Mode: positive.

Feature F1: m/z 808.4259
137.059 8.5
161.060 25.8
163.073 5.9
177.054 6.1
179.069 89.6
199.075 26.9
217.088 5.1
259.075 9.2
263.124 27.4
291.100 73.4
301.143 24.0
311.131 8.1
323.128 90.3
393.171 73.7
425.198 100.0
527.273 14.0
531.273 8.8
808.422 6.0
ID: C45H62NO12+; most likely C45H58O12 as [M+NH4]+. No structure assigned. Confidence 0.79. Eluted at 8.0 min.
Ranked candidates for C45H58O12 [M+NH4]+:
  COc1cc(C(Oc2ccc(C=CCOC(=O)CC(C)C)cc2OC)C(COC(=O)CC(C)C)Oc2ccc(C=CCOC(=O)CC(C)C)cc2OC)ccc1O (in silico), p=0.19
  something else, p=0.81

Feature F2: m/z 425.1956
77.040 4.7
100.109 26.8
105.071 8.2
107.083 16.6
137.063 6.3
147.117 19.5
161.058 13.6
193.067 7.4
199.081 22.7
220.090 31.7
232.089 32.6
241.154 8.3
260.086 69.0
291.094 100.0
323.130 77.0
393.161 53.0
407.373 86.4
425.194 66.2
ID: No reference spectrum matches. No formula scored well. Fragments with one fitting formula: 147.117 C11H15+, 105.071 C8H9+. Eluted at 8.0 min.

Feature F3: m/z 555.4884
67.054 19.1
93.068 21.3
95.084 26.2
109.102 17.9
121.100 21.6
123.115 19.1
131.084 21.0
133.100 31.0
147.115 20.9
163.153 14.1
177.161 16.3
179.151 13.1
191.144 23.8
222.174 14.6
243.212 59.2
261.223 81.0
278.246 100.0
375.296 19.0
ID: Tentative composition C36H63N2O2+. A better scan would help confirm this. Eluted at 8.0 min.

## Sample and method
Source given for the study: unidentified soil organisms
MS platform: TripleTOF 5600
Study design: Untargeted metabolomics of soil samples was used to study how soil metabolites change under different nitrogen deposition conditions.
Material: soil
Method: positive mode, TripleTOF 5600
Dataset: Nitrogen deposition soil samples
Keywords: untargeted soil metabolomics
